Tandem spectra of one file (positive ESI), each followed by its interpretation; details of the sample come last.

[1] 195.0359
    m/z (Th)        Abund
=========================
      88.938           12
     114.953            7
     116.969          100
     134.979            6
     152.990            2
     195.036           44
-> Likely inorganic or metal-containing ion. (p = 0.80). Retention 0.8 min.

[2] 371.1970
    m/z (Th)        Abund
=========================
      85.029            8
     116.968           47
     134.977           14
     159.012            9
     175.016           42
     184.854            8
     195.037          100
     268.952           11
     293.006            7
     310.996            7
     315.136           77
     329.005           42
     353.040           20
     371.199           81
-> Neutral losses: C4H8 to 315.136. Small ions: 85.029 C4H5O2+. Formula: undetermined. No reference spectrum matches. Retention 1.0 min.

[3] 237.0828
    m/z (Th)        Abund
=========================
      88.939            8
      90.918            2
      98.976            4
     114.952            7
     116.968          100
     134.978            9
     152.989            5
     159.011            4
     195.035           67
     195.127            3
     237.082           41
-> Likely calcium adduct ion: CaC8H21O3S+. (p = 0.93). Retention 1.1 min.

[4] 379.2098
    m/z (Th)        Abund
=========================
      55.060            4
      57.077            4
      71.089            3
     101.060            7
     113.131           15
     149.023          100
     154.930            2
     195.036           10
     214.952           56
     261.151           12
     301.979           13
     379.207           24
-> Ion formula probably C21H31O6+. Retention 1.3 min.

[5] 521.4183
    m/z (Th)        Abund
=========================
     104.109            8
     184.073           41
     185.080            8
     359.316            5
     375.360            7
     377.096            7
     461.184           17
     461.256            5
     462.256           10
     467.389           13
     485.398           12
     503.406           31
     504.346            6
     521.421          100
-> Neutral losses: 2 H2O to 485.398, 3 H2O to 467.389, C6H10O4 to 375.360. Formula: undetermined. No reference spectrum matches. Retention 1.7 min.

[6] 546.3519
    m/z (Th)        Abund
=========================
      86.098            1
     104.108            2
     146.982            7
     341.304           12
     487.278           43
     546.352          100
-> Likely the lipid LPC 18:0 (C26H54NO7P, [M+Na]+). (p = 0.74). Retention 2.3 min.
Assigned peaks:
  104.108 = C5H14NO+
  146.982 = C2H5NaO4P+
  341.304 = C21H41O3+
  487.278 = C23H45NaO7P+
  546.352 = C26H54NNaO7P+ (precursor)

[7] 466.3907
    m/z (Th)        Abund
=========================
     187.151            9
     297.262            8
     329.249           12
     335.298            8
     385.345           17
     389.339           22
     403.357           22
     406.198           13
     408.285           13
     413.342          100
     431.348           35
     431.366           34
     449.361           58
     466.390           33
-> Tentatively the lipid FA 28:4;O2 (C28H48O4, [M+NH4]+). This scan alone may not settle the call. (p = 0.53). Retention 2.3 min.
Assigned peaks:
  385.345 = C27H45O+
  403.357 = C27H47O2+
  413.342 = C28H45O2+
  449.361 = C28H49O4+
  466.390 = C28H52NO4+ (precursor)

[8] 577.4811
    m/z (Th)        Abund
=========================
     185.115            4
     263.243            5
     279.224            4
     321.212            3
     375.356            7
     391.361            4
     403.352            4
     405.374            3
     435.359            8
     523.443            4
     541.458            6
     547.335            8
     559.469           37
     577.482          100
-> The ion is C36H65O5+. This scan alone may not settle the call. Retention 2.3 min.

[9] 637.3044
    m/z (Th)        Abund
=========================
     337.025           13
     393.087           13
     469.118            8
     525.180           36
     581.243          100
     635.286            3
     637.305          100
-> Ion formula probably C33H51O8P2+. This ion alone may not settle the call. (p = 0.76). Retention 2.6 min.
Assigned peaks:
  337.025 = C11H15O8P2+
  393.087 = C15H23O8P2+
  469.118 = C21H27O8P2+
  525.180 = C25H35O8P2+
  581.243 = C29H43O8P2+
  637.305 = C33H51O8P2+ (precursor)

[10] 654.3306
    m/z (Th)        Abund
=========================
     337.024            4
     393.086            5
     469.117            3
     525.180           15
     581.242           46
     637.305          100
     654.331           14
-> [M+NH4]+ of C33H50O8P2; best candidate, uncertain: CC(C)(C)c1ccc(OP2(=O)OCC3(CO2)COP(=O)(Oc2ccc(C(C)(C)C)cc2C(C)(C)C)OC3)c(C(C)(C)C)c1. (p = 0.63). Retention 2.6 min.
Assigned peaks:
  337.024 = C11H15O8P2+
  393.086 = C15H23O8P2+
  525.180 = C25H35O8P2+
  581.242 = C29H43O8P2+
  637.305 = C33H51O8P2+
  654.331 = C33H54NO8P2+ (precursor)
Candidates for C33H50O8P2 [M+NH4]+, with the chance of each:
  CC(C)(C)c1ccc(OP2(=O)OCC3(CO2)COP(=O)(Oc2ccc(C(C)(C)C)cc2C(C)(C)C)OC3)c(C(C)(C)C)c1, p=0.63
  none of these, p=0.37

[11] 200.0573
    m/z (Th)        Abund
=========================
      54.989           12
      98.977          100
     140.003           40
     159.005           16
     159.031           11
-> Likely calcium adduct ion: CaC7H14NO3+. (p = 0.58). Retention 2.8 min.

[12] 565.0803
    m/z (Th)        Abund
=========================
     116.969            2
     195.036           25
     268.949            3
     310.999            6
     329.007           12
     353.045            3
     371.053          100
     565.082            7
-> Ranked ion formulas (unconfirmed): C28H23O9P2+ (95% of fragment height). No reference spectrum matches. Retention 2.8 min.

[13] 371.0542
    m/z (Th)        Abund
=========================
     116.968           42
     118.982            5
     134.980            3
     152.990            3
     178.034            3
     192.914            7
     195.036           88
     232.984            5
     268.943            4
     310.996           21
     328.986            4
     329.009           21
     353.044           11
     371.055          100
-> Likely metal adduct ion. (p = 0.78). Retention 2.8 min.

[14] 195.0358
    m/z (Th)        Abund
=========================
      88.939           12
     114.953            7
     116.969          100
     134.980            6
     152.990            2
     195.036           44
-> Likely inorganic or metal-containing ion. (p = 0.80). Retention 2.9 min.

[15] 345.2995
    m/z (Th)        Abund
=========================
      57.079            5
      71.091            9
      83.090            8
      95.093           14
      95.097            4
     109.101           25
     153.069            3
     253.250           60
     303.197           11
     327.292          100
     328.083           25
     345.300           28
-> The ion is C20H41O4+. This scan alone may not settle the call. Retention 3.1 min.

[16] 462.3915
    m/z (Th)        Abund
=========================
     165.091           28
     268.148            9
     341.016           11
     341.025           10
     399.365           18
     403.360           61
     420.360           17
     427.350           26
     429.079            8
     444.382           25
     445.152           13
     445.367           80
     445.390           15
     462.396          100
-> The ion is C29H52NO3+. This scan alone may not settle the call. (p = 0.93). Retention 3.9 min.
Assigned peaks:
  165.091 = C10H13O2+
  399.365 = C28H47O+
  403.360 = C27H47O2+
  420.360 = C27H48O3+•
  445.367 = C29H49O3+
  462.396 = C29H52NO3+ (precursor)

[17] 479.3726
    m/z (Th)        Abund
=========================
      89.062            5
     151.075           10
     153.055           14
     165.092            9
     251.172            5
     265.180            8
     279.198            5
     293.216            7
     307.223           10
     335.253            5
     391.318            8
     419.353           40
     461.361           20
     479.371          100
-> C29H51O5+; most likely C29H50O5 as [M+H]+. No structure assigned. (p = 0.82). Retention 4.1 min.
Assigned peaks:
  151.075 = C9H11O2+
  153.055 = C8H9O3+
  165.092 = C10H13O2+
  265.180 = C16H25O3+
  419.353 = C27H47O3+
  461.361 = C29H49O4+
  479.371 = C29H51O5+ (precursor)

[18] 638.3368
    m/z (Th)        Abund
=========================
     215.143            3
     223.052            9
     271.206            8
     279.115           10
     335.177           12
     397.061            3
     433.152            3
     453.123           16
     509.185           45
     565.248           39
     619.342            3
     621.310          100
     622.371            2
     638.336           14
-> Ion formula probably C33H54NO7P2+. (p = 0.59). Retention 4.7 min.
Assigned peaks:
  223.052 = C11H12O3P+
  271.206 = C19H27O+
  279.115 = C15H20O3P+
  335.177 = C19H28O3P+
  453.123 = C21H27O7P2+
  509.185 = C25H35O7P2+
  565.248 = C29H43O7P2+
  621.310 = C33H51O7P2+
  638.336 = C33H54NO7P2+ (precursor)
Candidates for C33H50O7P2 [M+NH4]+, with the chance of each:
  CC(C)(C)c1ccc(OP2OCC3(CO2)COP(=O)(Oc2ccc(C(C)(C)C)cc2C(C)(C)C)OC3)c(C(C)(C)C)c1, p=0.39
  none of these, p=0.61

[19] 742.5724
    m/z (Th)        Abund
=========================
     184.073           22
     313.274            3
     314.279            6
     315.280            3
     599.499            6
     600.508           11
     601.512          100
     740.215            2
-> Likely the lipid PC O-34:3 (C42H80NO7P, [M+H]+). This scan alone may not settle the call. (p = 0.82). Retention 6.3 min.
Assigned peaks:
  184.073 = C5H15NO4P+

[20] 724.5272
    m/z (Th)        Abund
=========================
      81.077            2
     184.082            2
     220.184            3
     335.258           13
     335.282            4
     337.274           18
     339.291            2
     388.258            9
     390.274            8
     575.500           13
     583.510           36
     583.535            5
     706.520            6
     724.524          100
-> Neutral losses: H2O to 706.520, C2H8NO4P to 583.510. Formula: undetermined. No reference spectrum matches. Retention 6.4 min.

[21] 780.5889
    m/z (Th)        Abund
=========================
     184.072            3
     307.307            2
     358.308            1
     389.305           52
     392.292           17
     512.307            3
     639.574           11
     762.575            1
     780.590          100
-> Tentatively the lipid PE O-40:5 (C45H82NO7P, [M+H]+). (p = 0.52). Retention 7.7 min.
Assigned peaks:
  389.305 = C25H41O3+
  392.292 = C20H43NO4P+
  639.574 = C43H75O3+
  780.590 = C45H83NO7P+ (precursor)

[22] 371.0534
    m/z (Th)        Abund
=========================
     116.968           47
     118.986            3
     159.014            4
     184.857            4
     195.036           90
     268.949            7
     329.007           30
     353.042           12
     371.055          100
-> Likely metal adduct ion. (p = 0.78). Retention 7.8 min.

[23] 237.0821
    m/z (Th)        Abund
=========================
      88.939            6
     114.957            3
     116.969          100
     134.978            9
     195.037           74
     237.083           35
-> Likely calcium adduct ion: CaC8H21O3S+. (p = 0.93). Retention 8.1 min.

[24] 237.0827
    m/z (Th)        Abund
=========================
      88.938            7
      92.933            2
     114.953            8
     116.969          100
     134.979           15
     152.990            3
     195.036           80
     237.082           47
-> Likely calcium adduct ion: CaC8H21O3S+. (p = 0.93). Retention 8.4 min.

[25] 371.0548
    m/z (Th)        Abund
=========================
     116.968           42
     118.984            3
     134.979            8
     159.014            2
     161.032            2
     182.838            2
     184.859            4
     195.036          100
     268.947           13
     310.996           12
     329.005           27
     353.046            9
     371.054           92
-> Likely metal adduct ion. (p = 0.78). Retention 8.4 min.

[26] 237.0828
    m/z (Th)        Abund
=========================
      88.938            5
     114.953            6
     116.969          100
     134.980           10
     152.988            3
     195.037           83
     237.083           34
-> Likely calcium adduct ion: CaC8H21O3S+. (p = 0.93). Retention 8.6 min.

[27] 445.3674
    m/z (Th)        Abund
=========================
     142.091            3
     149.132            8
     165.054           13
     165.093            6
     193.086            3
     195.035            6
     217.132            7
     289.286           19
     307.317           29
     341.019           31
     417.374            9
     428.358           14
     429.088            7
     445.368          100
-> Ion formula probably C29H49O3+. This scan alone may not settle the call. Retention 8.7 min.

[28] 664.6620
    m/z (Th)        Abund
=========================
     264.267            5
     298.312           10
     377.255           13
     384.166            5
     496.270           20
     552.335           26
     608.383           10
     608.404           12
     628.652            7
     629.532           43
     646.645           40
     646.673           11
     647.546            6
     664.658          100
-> Ion formula probably C43H86NO3+. This scan alone may not settle the call. Retention 8.9 min.

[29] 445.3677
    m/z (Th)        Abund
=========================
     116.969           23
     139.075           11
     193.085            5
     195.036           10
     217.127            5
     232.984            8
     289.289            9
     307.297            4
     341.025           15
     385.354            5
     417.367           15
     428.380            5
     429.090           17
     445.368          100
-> Ion formula probably C29H49O3+. This scan alone may not settle the call. Retention 9.0 min.

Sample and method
Sample origin: Homo sapiens
Sample: material: plasma; method: QTOF positive mode
Title: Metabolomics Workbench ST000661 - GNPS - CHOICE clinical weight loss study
